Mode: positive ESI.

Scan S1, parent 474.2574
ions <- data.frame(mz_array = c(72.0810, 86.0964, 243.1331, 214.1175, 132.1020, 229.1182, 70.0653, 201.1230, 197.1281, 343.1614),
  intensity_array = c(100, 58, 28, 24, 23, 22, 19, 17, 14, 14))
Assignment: Tentative composition C20H36N5O8+. Retention time: 101 s.
Peaks:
- 343.1614 C14H23N4O6+ loss of C6H13NO2
- 243.1331 C11H19N2O4+
- 229.1182 C10H17N2O4+
- 214.1175 C9H16N3O3+
- 201.1230 C9H17N2O3+
- 197.1281 C10H17N2O2+
- 132.1020 C6H14NO2+
- 86.0964 C5H12N+
- 72.0810 C4H10N+
- 70.0653 C4H8N+

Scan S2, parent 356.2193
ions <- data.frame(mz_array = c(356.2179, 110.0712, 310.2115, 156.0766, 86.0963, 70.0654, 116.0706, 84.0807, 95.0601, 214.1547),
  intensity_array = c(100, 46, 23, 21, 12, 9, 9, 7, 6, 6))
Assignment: Ion C17H30N3O5+, likely [M+H]+ of C17H29N3O5; structure open. Retention time: 102 s.
Peaks:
- 356.2179 C17H30N3O5+ precursor
- 310.2115 C16H28N3O3+ loss of CH2O2
- 214.1547 C10H20N3O2+ loss of C7H10O3
- 156.0766 C6H10N3O2+
- 116.0706 C5H10NO2+
- 110.0712 C5H8N3+
- 95.0601 C5H7N2+
- 86.0963 C5H12N+
- 84.0807 C5H10N+
- 70.0654 C4H8N+

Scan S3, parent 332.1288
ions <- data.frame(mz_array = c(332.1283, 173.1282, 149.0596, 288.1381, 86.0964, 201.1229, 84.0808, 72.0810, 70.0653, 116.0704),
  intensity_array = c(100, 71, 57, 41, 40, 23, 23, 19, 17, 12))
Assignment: Losses from the precursor: CO2 to 288.1381. Fragments with one fitting formula: 116.0704 C5H10NO2+, 86.0964 C5H12N+, 84.0808 C5H10N+, 72.0810 C4H10N+, 70.0653 C4H8N+. Possible markers: 86.0964 (leucine or isoleucine immonium), 84.0808 (lysine or pipecolate immonium), 70.0653 (proline immonium). Retention time: 102 s.

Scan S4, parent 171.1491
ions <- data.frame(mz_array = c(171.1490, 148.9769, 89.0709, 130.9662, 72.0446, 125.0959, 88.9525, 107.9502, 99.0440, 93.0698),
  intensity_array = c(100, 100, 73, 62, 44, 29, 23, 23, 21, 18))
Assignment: Tentative composition C9H19N2O+. Some main peaks are unassigned, so the spectrum may be mixed. Retention time: 102 s.

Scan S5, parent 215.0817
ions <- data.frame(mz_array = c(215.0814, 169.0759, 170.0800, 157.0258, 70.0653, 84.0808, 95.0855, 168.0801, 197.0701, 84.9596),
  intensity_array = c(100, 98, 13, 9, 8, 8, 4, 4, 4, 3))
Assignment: Ion C12H11N2O2+, likely [M+H]+ of C12H10N2O2; structure open. Retention time: 103 s.
Peaks:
- 215.0814 C12H11N2O2+ precursor
- 169.0759 C11H9N2+ loss of CH2O2
Structure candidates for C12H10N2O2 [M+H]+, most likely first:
- 4,9-dihydro-3H-pyrido[3,4-b]indole-3-carboxylic acid, O=C(O)C1Cc2c([nH]c3ccccc23)C=N1, p=0.48
- not listed, p=0.52

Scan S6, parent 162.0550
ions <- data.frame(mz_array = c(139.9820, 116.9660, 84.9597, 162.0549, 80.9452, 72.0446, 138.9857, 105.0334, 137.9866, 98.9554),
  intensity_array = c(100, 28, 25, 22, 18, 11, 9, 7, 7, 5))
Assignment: The ion is C9H8NO2+. Possibly formed in the source. Some main peaks are unassigned, so the spectrum may be mixed. Retention time: 103 s.

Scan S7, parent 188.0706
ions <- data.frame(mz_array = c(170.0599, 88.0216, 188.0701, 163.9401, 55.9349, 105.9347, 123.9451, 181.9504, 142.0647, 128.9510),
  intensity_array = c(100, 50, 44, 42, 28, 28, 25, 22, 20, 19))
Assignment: The ion is C11H10NO2+. Possibly formed in the source. Some main peaks are unassigned, so the spectrum may be mixed. Retention time: 104 s.

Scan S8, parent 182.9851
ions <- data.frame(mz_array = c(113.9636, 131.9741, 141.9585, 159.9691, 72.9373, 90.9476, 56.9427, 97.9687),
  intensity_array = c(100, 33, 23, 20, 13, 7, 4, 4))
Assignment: Reads as inorganic or metal-containing ion. Retention time: 104 s.

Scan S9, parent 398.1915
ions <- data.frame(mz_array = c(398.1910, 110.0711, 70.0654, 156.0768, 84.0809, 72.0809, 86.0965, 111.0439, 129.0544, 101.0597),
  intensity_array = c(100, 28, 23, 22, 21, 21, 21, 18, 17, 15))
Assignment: Tentative composition C18H28N3O7+. Retention time: 104 s.
Peaks:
- 398.1910 C18H28N3O7+ precursor
- 156.0768 C6H10N3O2+
- 129.0544 C6H9O3+
- 111.0439 C6H7O2+
- 110.0711 C5H8N3+
- 101.0597 C5H9O2+
- 86.0965 C5H12N+
- 84.0809 C5H10N+
- 72.0809 C4H10N+
- 70.0654 C4H8N+

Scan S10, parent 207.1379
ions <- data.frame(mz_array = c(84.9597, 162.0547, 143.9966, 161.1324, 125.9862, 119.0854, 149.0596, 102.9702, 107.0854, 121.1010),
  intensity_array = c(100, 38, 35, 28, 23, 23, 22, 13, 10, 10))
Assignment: The ion is C13H19O2+. Some main peaks are unassigned, so the spectrum may be mixed. Retention time: 106 s.

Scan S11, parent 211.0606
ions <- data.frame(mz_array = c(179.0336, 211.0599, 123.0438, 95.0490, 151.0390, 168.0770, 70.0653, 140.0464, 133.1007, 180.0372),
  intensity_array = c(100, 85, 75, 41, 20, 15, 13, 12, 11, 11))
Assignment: Losses from the precursor: CH4O to 179.0336, C2H4O2 to 151.0390. Retention time: 107 s.

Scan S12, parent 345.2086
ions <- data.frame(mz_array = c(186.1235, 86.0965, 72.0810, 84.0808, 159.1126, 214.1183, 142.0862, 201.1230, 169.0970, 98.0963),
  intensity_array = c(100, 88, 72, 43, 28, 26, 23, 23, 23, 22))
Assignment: Fragments with one fitting formula: 98.0963 C6H12N+, 86.0965 C5H12N+, 84.0808 C5H10N+, 72.0810 C4H10N+. Possible markers: 86.0965 (leucine or isoleucine immonium), 84.0808 (lysine or pipecolate immonium). Retention time: 107 s.

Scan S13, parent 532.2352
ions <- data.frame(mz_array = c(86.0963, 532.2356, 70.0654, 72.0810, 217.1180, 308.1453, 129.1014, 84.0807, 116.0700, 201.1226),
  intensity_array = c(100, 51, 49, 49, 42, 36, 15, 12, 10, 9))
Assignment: Fragments with one fitting formula: 116.0700 C5H10NO2+, 86.0963 C5H12N+, 84.0807 C5H10N+, 72.0810 C4H10N+, 70.0654 C4H8N+. Possible markers: 86.0963 (leucine or isoleucine immonium), 70.0654 (proline immonium). Retention time: 108 s.

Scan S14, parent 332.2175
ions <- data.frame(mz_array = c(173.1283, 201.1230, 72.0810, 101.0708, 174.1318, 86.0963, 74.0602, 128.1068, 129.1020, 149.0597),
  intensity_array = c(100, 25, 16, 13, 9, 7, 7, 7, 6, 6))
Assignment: Ion C15H30N3O5+, likely [M+H]+ of C15H29N3O5; structure open. Retention time: 108 s.
Peaks:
- 201.1230 C9H17N2O3+ loss of C6H13NO2
- 173.1283 C8H17N2O2+ loss of C7H13NO3
- 149.0597 C9H9O2+ loss of C6H21N3O3
- 129.1020 C6H13N2O+
- 128.1068 C7H14NO+
- 101.0708 C4H9N2O+
- 86.0963 C5H12N+
- 74.0602 C3H8NO+
- 72.0810 C4H10N+
Structure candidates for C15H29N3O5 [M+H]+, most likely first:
- Thr-Val-Leu, CC(C)CC(NC(=O)C(NC(=O)C(N)C(C)O)C(C)C)C(=O)O, p=0.20
- Thr-Val-Ile, CCC(C)C(NC(=O)C(NC(=O)C(N)C(C)O)C(C)C)C(=O)O, p=0.14
- not listed, p=0.66

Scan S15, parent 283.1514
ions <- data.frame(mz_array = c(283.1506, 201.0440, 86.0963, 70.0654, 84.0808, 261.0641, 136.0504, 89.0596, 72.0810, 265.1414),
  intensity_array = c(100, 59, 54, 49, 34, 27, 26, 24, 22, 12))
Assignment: Losses from the precursor: H2O to 265.1414. Fragments with one fitting formula: 89.0596 C4H9O2+, 86.0963 C5H12N+, 84.0808 C5H10N+, 72.0810 C4H10N+, 70.0654 C4H8N+. Possible markers: 89.0596 (polyethylene glycol unit), 86.0963 (leucine or isoleucine immonium), 84.0808 (lysine or pipecolate immonium). Retention time: 109 s.

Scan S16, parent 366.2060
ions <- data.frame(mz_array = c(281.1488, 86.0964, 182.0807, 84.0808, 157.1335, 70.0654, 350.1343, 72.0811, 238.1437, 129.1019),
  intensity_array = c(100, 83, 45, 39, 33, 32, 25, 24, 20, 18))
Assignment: Tentative composition C15H32N3O5S+. This ion alone may not settle the call. Retention time: 109 s.
Peaks:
- 238.1437 C13H20NO3+ loss of C2H12N2O2S
- 182.0807 C9H12NO3+ loss of C6H20N2O2S
- 157.1335 C8H17N2O+
- 129.1019 C6H13N2O+
- 86.0964 C5H12N+
- 84.0808 C5H10N+
- 72.0811 C4H10N+
- 70.0654 C4H8N+

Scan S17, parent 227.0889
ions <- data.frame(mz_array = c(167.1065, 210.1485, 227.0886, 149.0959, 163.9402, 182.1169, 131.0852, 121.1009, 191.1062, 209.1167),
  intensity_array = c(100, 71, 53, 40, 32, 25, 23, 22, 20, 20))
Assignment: Not annotated. Retention time: 110 s.

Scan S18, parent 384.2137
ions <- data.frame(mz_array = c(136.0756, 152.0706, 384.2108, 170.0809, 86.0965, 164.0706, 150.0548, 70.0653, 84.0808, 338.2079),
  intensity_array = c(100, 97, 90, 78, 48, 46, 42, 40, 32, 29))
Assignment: Tentative composition C18H30N3O6+. This ion alone may not settle the call. Retention time: 110 s.
Peaks:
- 384.2108 C18H30N3O6+ precursor
- 338.2079 C17H28N3O4+ loss of CH2O2
- 170.0809 C8H12NO3+
- 164.0706 C9H10NO2+
- 152.0706 C8H10NO2+
- 150.0548 C8H8NO2+
- 136.0756 C8H10NO+
- 86.0965 C5H12N+
- 84.0808 C5H10N+
- 70.0653 C4H8N+

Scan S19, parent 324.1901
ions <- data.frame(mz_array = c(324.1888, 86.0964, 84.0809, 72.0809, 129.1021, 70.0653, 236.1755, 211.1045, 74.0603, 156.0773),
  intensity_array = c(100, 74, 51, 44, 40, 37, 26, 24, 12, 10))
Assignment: Ion C14H27N3NaO4+, likely [M+Na]+ of C14H27N3O4; structure open. Retention time: 111 s.
Peaks:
- 324.1888 C14H27N3NaO4+ precursor
- 236.1755 C13H22N3O+ loss of CH5NaO3
- 211.1045 C8H16N2NaO3+ loss of C6H11NO
- 129.1021 C6H13N2O+ loss of C8H14NNaO3
- 86.0964 C5H12N+
- 84.0809 C5H10N+
- 74.0603 C3H8NO+
- 72.0809 C4H10N+
- 70.0653 C4H8N+

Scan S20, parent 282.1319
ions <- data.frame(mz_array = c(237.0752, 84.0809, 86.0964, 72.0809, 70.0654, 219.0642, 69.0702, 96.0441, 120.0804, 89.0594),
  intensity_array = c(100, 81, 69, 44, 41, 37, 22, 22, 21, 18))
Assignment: Losses from the precursor: C2H7N to 237.0752, C6H10O5 to 120.0804. Fragments with one fitting formula: 120.0804 C8H10N+, 89.0594 C4H9O2+, 86.0964 C5H12N+, 84.0809 C5H10N+, 72.0809 C4H10N+, 70.0654 C4H8N+, 69.0702 C5H9+. Possible markers: 120.0804 (phenylalanine immonium), 89.0594 (polyethylene glycol unit), 86.0964 (leucine or isoleucine immonium). Candidate ion formulas, none certain: C14H20NO5+ 0.35. Retention time: 111 s.

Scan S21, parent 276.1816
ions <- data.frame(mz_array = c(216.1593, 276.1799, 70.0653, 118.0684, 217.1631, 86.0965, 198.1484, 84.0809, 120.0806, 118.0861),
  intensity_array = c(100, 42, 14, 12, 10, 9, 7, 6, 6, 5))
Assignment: Ion C13H26NO5+, likely [M+H]+ of C13H25NO5; structure open. Retention time: 111 s.
Peaks:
- 276.1799 C13H26NO5+ precursor
- 216.1593 C11H22NO3+ loss of C2H4O2
- 198.1484 C11H20NO2+ loss of C2H6O3
- 120.0806 C8H10N+ loss of C5H16O5
- 118.0861 C5H12NO2+ loss of C8H14O3
- 86.0965 C5H12N+ loss of C8H14O5
- 84.0809 C5H10N+ loss of C8H16O5
- 70.0653 C4H8N+

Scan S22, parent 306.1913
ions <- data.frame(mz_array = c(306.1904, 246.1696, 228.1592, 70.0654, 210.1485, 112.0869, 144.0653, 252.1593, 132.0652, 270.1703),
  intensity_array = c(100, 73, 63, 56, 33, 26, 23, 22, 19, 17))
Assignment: Ion C14H28NO6+, likely [M+H]+ of C14H27NO6; structure open. Retention time: 112 s.
Peaks:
- 306.1904 C14H28NO6+ precursor
- 270.1703 C14H24NO4+ loss of 2 H2O
- 252.1593 C14H22NO3+ loss of 3 H2O
- 246.1696 C12H24NO4+ loss of C2H4O2
- 228.1592 C12H22NO3+ loss of C2H6O3
- 210.1485 C12H20NO2+ loss of C2H8O4
- 144.0653 C6H10NO3+ loss of C8H18O3
- 132.0652 C5H10NO3+ loss of C9H18O3
- 70.0654 C4H8N+

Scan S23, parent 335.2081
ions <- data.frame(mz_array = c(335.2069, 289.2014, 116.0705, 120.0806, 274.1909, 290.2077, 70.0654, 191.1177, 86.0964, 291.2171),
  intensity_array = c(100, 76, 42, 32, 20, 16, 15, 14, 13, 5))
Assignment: Losses from the precursor: CH2O2 to 289.2014. Fragments with one fitting formula: 120.0806 C8H10N+, 116.0705 C5H10NO2+, 86.0964 C5H12N+, 70.0654 C4H8N+. Possible markers: 120.0806 (phenylalanine immonium), 86.0964 (leucine or isoleucine immonium), 70.0654 (proline immonium). Candidate ion formulas, none certain: C17H27N4O3+ 0.23. Retention time: 114 s.

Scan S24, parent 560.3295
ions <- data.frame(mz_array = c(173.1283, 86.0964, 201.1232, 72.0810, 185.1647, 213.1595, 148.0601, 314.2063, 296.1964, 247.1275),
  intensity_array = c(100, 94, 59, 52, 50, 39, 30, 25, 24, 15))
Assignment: Tentative composition C25H46N5O9+. Class: Carboxylic acids and derivatives. Retention time: 114 s.
Peaks:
- 314.2063 C15H28N3O4+
- 296.1964 C15H26N3O3+
- 213.1595 C11H21N2O2+
- 201.1232 C9H17N2O3+
- 185.1647 C10H21N2O+
- 173.1283 C8H17N2O2+
- 148.0601 C5H10NO4+
- 86.0964 C5H12N+
- 72.0810 C4H10N+
Structure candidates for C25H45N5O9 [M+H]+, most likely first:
- CCC(C)C(NC(=O)C(NC(=O)C(CC(C)C)NC(=O)C(N)CCC(=O)O)C(C)C)C(=O)NC(CO)C(=O)O, p=0.10
- CCC(C)C(NC(=O)C(NC(=O)C(CC(C)C)NC(=O)C(N)CO)C(C)C)C(=O)NC(CCC(=O)O)C(=O)O (in silico), p=0.04
- not listed, p=0.86

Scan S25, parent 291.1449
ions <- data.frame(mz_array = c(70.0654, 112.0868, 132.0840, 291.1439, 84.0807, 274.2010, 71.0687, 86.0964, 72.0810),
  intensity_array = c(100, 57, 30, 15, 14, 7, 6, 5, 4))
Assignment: Tentative composition C14H19N4O3+. This spectrum alone may not be enough to confirm it. Retention time: 114 s.
Peaks:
- 291.1439 C14H19N4O3+ precursor
- 112.0868 C5H10N3+ loss of C9H9NO3
- 86.0964 C5H12N+
- 84.0807 C5H10N+
- 70.0654 C4H8N+
Structure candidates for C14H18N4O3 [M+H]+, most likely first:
- N=C(N)NCC(O)CC(=O)NC(=O)C=Cc1ccccc1 (in silico), p=0.11
- not listed, p=0.89

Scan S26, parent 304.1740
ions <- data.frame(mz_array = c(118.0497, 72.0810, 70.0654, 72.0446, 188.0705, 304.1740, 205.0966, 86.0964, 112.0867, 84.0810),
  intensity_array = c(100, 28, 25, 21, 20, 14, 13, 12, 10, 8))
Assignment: Candidate ion formulas, none certain: C14H26NO6+ 0.68. If right, neutral C14H25NO6, [M+H]+. Assuming C14H26NO6+: peaks explained: 188.0705 C11H10NO2+, 118.0497 C4H8NO3+, 86.0964 C5H12N+, 84.0810 C5H10N+, 72.0810 C4H10N+, 72.0446 C3H6NO+, 70.0654 C4H8N+. Retention time: 115 s.

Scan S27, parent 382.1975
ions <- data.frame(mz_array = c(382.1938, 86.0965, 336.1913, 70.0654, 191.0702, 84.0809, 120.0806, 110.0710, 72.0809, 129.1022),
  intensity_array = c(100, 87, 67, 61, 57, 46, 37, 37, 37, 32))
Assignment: Losses from the precursor: CH2O2 to 336.1913. Candidate ion formulas, none certain: C18H28N3O6+ 0.62. If right, neutral C18H27N3O6, [M+H]+. Assuming C18H28N3O6+: assigned ions: 336.1913 C17H26N3O4+, 191.0702 C11H11O3+, 129.1022 C6H13N2O+, 120.0806 C8H10N+, 110.0710 C5H8N3+, 86.0965 C5H12N+, 84.0809 C5H10N+, 72.0809 C4H10N+, 70.0654 C4H8N+. Retention time: 116 s.

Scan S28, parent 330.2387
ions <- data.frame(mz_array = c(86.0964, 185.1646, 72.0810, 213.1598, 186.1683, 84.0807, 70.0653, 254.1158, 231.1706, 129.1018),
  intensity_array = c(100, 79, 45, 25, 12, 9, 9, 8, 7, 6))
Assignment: Ion C16H32N3O4+, likely [M+H]+ of C16H31N3O4; structure open. Retention time: 116 s.
Peaks:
- 231.1706 C11H23N2O3+ loss of C5H9NO
- 213.1598 C11H21N2O2+ loss of C5H11NO2
- 185.1646 C10H21N2O+ loss of C6H11NO3
- 129.1018 C6H13N2O+
- 86.0964 C5H12N+
- 84.0807 C5H10N+
- 72.0810 C4H10N+
- 70.0653 C4H8N+
Structure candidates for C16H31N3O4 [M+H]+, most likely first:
- Leu-Val-Val, CC(C)CC(N)C(=O)NC(C(=O)NC(C(=O)O)C(C)C)C(C)C, p=0.11
- Ile-Val-Val, CCC(C)C(N)C(=O)NC(C(=O)NC(C(=O)O)C(C)C)C(C)C, p=0.05
- Val-Ile-Val, CCC(C)C(NC(=O)C(N)C(C)C)C(=O)NC(C(=O)O)C(C)C, p=0.05
- Val-Leu-Val, CC(C)CC(NC(=O)C(N)C(C)C)C(=O)NC(C(=O)O)C(C)C, p=0.03
- not listed, p=0.76

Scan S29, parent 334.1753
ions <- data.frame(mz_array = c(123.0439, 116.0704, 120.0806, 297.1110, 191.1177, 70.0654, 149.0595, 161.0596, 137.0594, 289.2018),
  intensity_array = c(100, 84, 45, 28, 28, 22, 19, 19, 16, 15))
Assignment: Tentatively Ala-Phe-Pro, CC(N)C(=O)NC(Cc1ccccc1)C(=O)N1CCCC1C(=O)O or a related isomer (C17H23N3O4, [M+H]+). Retention time: 117 s.
Peaks:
- 191.1177 C11H15N2O+ loss of C6H9NO3
- 161.0596 C10H9O2+ loss of C7H15N3O2
- 149.0595 C9H9O2+ loss of C8H15N3O2
- 137.0594 C8H9O2+ loss of C9H15N3O2
- 123.0439 C7H7O2+
- 120.0806 C8H10N+
- 116.0704 C5H10NO2+
- 70.0654 C4H8N+
Structure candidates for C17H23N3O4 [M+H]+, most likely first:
- Ala-Phe-Pro, CC(N)C(=O)NC(Cc1ccccc1)C(=O)N1CCCC1C(=O)O, p=0.23
- Phe-Ala-Pro, CC(NC(=O)C(N)Cc1ccccc1)C(=O)N1CCCC1C(=O)O, p=0.14
- not listed, p=0.63

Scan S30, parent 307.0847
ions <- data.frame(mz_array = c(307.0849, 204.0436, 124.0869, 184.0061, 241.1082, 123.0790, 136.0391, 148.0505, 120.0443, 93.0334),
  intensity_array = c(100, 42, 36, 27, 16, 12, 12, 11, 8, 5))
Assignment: Likely Cc1cc(C)nc(NS(=O)(=O)c2ccc(NC=O)cc2)n1 (C13H14N4O3S, [M+H]+). Class: Benzene and substituted derivatives. Retention time: 117 s.
Peaks:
- 307.0849 C13H15N4O3S+ precursor
- 241.1082 C13H13N4O+ loss of H2O2S
- 204.0436 C6H10N3O3S+ loss of C7H5N
- 184.0061 C7H6NO3S+ (piece *S(=O)(=O)c1ccc(NC=O)cc1)
- 148.0505 C7H6N3O+ loss of C6H9NO2S
- 136.0391 C7H6NO2+ loss of C6H9N3OS
- 124.0869 C6H10N3+ (piece *Nc1nc(C)cc(C)n1)
- 123.0790 C6H9N3+•
- 120.0443 C7H6NO+ (piece *c1ccc(NC=O)cc1)
- 93.0334 C6H5O+
Structure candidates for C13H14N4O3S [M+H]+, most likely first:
- Cc1cc(C)nc(NS(=O)(=O)c2ccc(NC=O)cc2)n1, p=0.73
- not listed, p=0.27

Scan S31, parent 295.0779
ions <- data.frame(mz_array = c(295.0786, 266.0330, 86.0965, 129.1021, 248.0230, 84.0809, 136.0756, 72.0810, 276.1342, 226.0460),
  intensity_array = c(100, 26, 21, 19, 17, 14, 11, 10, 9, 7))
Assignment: Tentative composition C10H19N2O4S2+. This spectrum alone may not be enough to confirm it. Retention time: 117 s.
Peaks:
- 295.0786 C10H19N2O4S2+ precursor
- 136.0756 C8H10NO+ loss of C2H9NO3S2
- 129.1021 C6H13N2O+ loss of C4H6O3S2
- 86.0965 C5H12N+
- 84.0809 C5H10N+
- 72.0810 C4H10N+
Structure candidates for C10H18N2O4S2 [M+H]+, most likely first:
- CCC(C)C1=NC(C(=O)NCCS(=O)(=O)O)CS1, p=0.26
- not listed, p=0.74

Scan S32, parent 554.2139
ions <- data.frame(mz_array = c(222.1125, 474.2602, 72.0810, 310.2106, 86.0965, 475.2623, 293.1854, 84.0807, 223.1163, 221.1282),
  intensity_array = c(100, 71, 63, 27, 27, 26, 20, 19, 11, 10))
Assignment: Ion C25H36N3O9S+, likely [M+H]+ of C25H35N3O9S; structure open. A better scan would help confirm this. Retention time: 118 s.
Peaks:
- 474.2602 C25H36N3O6+ loss of SO3
- 310.2106 C16H28N3O3+
- 293.1854 C16H25N2O3+
- 222.1125 C12H16NO3+
- 221.1282 C12H17N2O2+
- 86.0965 C5H12N+
- 84.0807 C5H10N+
- 72.0810 C4H10N+

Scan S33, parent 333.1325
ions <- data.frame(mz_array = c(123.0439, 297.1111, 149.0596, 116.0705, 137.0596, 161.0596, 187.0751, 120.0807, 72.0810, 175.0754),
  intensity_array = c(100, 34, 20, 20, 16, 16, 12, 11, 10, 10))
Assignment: Losses from the precursor: 2 H2O to 297.1111, C6H10O4 to 187.0751. Fragments with one fitting formula: 120.0807 C8H10N+, 116.0705 C5H10NO2+, 72.0810 C4H10N+. Retention time: 119 s.

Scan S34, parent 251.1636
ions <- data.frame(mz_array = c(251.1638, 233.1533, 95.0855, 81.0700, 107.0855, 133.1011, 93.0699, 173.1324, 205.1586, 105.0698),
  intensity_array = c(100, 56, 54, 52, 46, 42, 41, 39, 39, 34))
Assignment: Ion C15H23O3+, likely [M+H]+ of C15H22O3; structure open. Retention time: 119 s.
Peaks:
- 251.1638 C15H23O3+ precursor
- 233.1533 C15H21O2+ loss of H2O
- 205.1586 C14H21O+ loss of CH2O2
- 173.1324 C13H17+ loss of C2H6O3
- 133.1011 C10H13+ loss of C5H10O3
- 107.0855 C8H11+ loss of C7H12O3
- 105.0698 C8H9+ loss of C7H14O3
- 95.0855 C7H11+ loss of C8H12O3
- 93.0699 C7H9+ loss of C8H14O3
- 81.0700 C6H9+ loss of C9H14O3

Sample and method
Organism or sample type: Mus musculus
Mass spectrometer: Q Exactive
Material: feces
Method: C18 UHPLC, Q Exactive, positive mode
Strain: C57BL/6N
Dataset: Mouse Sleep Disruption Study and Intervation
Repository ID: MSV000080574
